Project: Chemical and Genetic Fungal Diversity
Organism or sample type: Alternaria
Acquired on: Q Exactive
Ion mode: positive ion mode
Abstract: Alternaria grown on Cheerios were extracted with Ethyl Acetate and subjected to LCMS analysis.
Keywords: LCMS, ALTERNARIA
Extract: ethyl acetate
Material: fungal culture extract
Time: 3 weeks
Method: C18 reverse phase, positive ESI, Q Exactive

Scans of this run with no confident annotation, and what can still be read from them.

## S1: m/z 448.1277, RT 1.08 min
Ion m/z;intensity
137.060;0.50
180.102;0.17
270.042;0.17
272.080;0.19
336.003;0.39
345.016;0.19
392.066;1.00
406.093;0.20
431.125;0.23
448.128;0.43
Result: Neutral losses: C4H8 to 392.066. Ranked ion formulas (unconfirmed): C18H28NO8P2+ 0.61. If C18H28NO8P2+: fragments: 392.066 C14H20NO8P2+, 336.003 C10H12NO8P2+, 272.080 C8H20NO5P2+, 180.102 C10H14NO2+, 137.060 C8H9O2+. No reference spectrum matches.

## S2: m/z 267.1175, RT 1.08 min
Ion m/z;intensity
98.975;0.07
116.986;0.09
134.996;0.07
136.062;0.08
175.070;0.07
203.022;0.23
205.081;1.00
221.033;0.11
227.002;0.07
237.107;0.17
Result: Ion C8H16N6NaO3+, likely [M+Na]+ of C8H16N6O3; structure open. A better scan would help confirm this. Estimated probability 0.73.
Peak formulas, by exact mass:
- 136.062 C5H6N5+
- 205.081 C6H10N6NaO+ (C2H6O2 lost)
- 237.107 C7H14N6NaO2+ (CH2O lost)
Ranked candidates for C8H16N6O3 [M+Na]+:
- 0.34 COCN(COC)c1nc(N)nc(NCO)n1
- 0.07 COCNc1nc(NCO)nc(NCOC)n1
- 0.04 COCNc1nc(N)nc(N(CO)COC)n1
- 0.55 not listed

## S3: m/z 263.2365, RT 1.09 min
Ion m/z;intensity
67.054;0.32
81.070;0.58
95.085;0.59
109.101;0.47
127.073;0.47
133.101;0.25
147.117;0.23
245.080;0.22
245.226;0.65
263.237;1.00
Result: Composition C18H31O+; not identified further. Estimated probability 1.00.
Peak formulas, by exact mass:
- 67.054 C5H7+
- 81.070 C6H9+
- 95.085 C7H11+
- 109.101 C8H13+
- 133.101 C10H13+
- 147.117 C11H15+
- 245.226 C18H29+ (H2O lost)
- 263.237 C18H31O+ (precursor)

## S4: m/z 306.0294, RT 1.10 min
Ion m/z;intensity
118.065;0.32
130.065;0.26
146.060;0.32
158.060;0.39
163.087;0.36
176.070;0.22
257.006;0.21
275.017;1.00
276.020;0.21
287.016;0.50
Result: Fragments with one fitting formula: 130.065 C9H8N+, 118.065 C8H8N+. Often a marker: 130.065 (indole methylene); isomers are possible. Formula: undetermined. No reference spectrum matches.

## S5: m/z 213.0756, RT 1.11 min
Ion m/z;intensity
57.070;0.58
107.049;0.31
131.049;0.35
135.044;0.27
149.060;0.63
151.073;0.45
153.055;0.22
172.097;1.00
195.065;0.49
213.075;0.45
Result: Neutral losses: H2O to 195.065, C2H4O2 to 153.055, CH2O2 + H2O to 149.060. Fragments with one fitting formula: 153.055 C8H9O3+, 107.049 C7H7O+, 57.070 C4H9+. Formula: undetermined. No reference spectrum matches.

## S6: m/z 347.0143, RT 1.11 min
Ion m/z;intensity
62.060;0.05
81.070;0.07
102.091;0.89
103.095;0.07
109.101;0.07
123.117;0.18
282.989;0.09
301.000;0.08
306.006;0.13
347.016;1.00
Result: Fragments with one fitting formula: 123.117 C9H15+, 109.101 C8H13+, 102.091 C5H12NO+, 81.070 C6H9+, 62.060 C2H8NO+. Formula: undetermined. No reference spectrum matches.

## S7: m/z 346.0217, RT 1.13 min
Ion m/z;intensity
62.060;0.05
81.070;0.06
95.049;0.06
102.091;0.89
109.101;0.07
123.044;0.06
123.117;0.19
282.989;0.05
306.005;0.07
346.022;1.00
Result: Fragments with one fitting formula: 123.117 C9H15+, 123.044 C7H7O2+, 109.101 C8H13+, 102.091 C5H12NO+, 95.049 C6H7O+, 81.070 C6H9+, 62.060 C2H8NO+. Ranked ion formulas (unconfirmed): C10H15NNaO7P2+ 0.11; C12H17BrN3O2S+ 0.09. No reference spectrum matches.

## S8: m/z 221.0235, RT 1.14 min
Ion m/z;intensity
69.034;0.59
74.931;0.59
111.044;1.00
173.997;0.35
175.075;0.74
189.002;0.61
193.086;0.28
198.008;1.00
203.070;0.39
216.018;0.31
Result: Reads as calcium adduct ion (CaC5H12N3O2Cl+). Estimated probability 0.56.

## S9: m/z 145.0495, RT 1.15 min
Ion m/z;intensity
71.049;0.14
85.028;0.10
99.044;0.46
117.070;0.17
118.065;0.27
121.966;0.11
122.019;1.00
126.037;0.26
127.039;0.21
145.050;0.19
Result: Composition C6H9O4+; not identified further. A better scan would help confirm this.

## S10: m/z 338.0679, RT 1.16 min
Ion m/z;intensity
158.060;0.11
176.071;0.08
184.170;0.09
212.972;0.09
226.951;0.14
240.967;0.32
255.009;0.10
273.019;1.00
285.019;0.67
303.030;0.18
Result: Ion C12H18Cl2N3O4+, likely [M+NH4]+ of C12H14Cl2N2O4; structure open. Estimated probability 0.86.
Peak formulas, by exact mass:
- 158.060 C10H8NO+
- 176.071 C10H10NO2+
- 212.972 C6H7Cl2O4+
- 255.009 C11H9Cl2N2O+ (CH9NO3 lost)
- 273.019 C11H11Cl2N2O2+ (CH7NO2 lost)
- 285.019 C12H11Cl2N2O2+ (2 H2O + NH3 lost)
- 303.030 C12H13Cl2N2O3+ (H2O + NH3 lost)
Ranked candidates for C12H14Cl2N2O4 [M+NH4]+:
- 0.18 NC(=O)c1ccc(C(O)C(CO)NC(=O)C(Cl)Cl)cc1
- 0.12 O=CNc1ccc(C(O)C(CO)NC(=O)C(Cl)Cl)cc1 (in silico)
- 0.70 not listed

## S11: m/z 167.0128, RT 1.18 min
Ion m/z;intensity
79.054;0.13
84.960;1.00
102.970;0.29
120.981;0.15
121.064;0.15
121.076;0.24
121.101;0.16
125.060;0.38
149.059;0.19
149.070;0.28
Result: Reads as calcium adduct ion (CaC5H7N2O2+). A better scan would help confirm this. Estimated probability 0.82.

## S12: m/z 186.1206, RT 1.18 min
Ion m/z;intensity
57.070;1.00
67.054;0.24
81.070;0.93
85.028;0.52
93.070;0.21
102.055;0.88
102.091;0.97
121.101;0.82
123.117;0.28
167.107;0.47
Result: Ion C10H17O3+, likely [M+H]+ of C10H16O3; structure open. The selected precursor is its M+1 isotope peak. Estimated probability 0.90.

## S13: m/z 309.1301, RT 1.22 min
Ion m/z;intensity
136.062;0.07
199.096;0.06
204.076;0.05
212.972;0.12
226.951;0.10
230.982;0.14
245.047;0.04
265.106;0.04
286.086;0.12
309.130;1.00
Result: Ion formula probably C14H22NaO6+. A better scan would help confirm this.

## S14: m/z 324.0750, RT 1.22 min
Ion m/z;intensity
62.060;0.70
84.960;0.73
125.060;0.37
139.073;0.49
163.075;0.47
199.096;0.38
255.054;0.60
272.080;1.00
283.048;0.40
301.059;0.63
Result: Reads as calcium adduct ion (CaC13H18NO6+). Estimated probability 0.64.

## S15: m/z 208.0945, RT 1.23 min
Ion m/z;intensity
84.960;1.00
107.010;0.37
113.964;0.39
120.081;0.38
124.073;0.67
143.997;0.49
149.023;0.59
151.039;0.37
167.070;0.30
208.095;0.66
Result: Composition C9H15NNaO3+; not identified further. This ion alone may not settle the call.

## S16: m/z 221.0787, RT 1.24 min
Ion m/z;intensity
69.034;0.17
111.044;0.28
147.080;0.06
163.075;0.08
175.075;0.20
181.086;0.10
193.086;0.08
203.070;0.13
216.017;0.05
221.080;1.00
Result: Possibly a dimer of the ion at 111.044. Fragments with one fitting formula: 111.044 C6H7O2+, 69.034 C4H5O+. Formula: undetermined. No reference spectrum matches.

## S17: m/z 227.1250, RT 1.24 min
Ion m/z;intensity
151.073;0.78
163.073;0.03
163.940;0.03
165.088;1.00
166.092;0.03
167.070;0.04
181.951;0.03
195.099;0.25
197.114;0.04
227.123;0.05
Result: Neutral losses: CH4O to 195.099. Formula: undetermined. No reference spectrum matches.

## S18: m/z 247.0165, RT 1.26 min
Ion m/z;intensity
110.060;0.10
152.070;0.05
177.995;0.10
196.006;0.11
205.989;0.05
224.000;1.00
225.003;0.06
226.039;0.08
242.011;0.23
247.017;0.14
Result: Likely metal adduct ion. Estimated probability 0.50.

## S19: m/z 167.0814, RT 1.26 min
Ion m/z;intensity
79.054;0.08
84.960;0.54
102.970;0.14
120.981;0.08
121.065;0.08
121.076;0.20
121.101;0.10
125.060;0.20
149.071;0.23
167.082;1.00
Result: Ion C8H11N2O2+, likely [M+H]+ of C8H10N2O2; structure open.

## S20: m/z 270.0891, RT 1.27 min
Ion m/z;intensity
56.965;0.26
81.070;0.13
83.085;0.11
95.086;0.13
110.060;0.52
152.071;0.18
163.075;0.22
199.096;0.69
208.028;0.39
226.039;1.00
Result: Fragments with one fitting formula: 152.071 C8H10NO2+, 110.060 C6H8NO+, 95.086 C7H11+, 83.085 C6H11+, 81.070 C6H9+. Ranked ion formulas (unconfirmed): C12H17NO4P+ 0.29. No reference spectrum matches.

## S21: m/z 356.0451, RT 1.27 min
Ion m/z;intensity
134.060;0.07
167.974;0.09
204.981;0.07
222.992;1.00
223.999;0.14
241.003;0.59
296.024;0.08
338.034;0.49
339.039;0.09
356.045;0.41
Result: Ion formula probably C16H16Cl2NO4+. Estimated probability 0.56.
Peak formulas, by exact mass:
- 134.060 C8H8NO+
- 204.981 C8H7Cl2O2+
- 222.992 C8H9Cl2O3+
- 241.003 C8H11Cl2O4+
- 296.024 C14H12Cl2NO2+ (C2H4O2 lost)
- 338.034 C16H14Cl2NO3+ (H2O lost)
- 356.045 C16H16Cl2NO4+ (precursor)

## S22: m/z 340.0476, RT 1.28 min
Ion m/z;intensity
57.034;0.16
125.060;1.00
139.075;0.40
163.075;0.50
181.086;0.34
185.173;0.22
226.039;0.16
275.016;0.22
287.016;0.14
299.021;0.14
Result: Fragments with one fitting formula: 125.060 C7H9O2+, 57.034 C3H5O+. Ranked ion formulas (unconfirmed): C14H14NO7S+ 0.47. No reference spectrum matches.

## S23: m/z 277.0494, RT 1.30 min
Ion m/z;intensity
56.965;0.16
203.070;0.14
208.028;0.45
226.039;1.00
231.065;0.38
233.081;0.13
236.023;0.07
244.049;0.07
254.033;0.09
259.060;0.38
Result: Likely metal adduct ion. Estimated probability 0.66.

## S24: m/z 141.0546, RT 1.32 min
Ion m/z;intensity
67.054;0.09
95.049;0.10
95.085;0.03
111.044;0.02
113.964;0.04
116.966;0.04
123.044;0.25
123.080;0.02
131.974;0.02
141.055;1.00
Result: Ion C7H9O3+, likely [M+H]+ of C7H8O3; structure open. Estimated probability 0.86.
Peak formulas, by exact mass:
- 67.054 C5H7+ (C2H2O3 lost)
- 95.049 C6H7O+ (CH2O2 lost)
- 111.044 C6H7O2+ (CH2O lost)
- 123.044 C7H7O2+ (H2O lost)
- 141.055 C7H9O3+ (precursor)

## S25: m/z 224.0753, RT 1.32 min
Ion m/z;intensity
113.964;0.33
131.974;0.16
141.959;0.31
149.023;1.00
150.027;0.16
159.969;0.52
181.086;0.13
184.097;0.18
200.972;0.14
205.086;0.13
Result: Formula: undetermined. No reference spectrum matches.

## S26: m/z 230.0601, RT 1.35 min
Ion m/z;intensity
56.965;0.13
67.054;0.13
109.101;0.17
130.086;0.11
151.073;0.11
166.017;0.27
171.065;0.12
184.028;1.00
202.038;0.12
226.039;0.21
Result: Fragments with one fitting formula: 171.065 C8H11O4+, 130.086 C6H12NO2+, 67.054 C5H7+. Formula: undetermined. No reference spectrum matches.

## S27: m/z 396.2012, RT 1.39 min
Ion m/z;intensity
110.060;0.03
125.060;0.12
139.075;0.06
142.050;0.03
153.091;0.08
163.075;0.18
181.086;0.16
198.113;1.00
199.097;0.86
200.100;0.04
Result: Ranked ion formulas (unconfirmed): C20H30NO7+ 0.88. If right, neutral C20H26O7, [M+NH4]+. If C20H30NO7+: peaks explained: 199.097 C10H15O4+, 198.113 C10H16NO3+, 181.086 C10H13O3+, 163.075 C10H11O2+, 153.091 C9H13O2+, 139.075 C8H11O2+, 125.060 C7H9O2+. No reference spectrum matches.

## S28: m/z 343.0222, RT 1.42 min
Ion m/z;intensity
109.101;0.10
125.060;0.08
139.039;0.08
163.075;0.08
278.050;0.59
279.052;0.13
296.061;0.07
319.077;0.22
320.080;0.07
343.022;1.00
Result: Fragments with one fitting formula: 139.039 C7H7O3+, 125.060 C7H9O2+, 109.101 C8H13+. Formula: undetermined. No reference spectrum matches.

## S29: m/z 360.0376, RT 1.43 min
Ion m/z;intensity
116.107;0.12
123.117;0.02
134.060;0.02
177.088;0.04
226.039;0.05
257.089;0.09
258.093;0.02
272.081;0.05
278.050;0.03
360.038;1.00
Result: Fragments with one fitting formula: 123.117 C9H15+, 116.107 C6H14NO+. Ranked ion formulas (unconfirmed): C12H17ClNNaO6P+ 0.13. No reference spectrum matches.

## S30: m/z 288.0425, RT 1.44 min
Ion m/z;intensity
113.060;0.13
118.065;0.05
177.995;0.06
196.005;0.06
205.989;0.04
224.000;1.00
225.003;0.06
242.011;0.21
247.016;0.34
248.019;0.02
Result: Fragments with one fitting formula: 118.065 C8H8N+. Formula: undetermined. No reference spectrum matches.
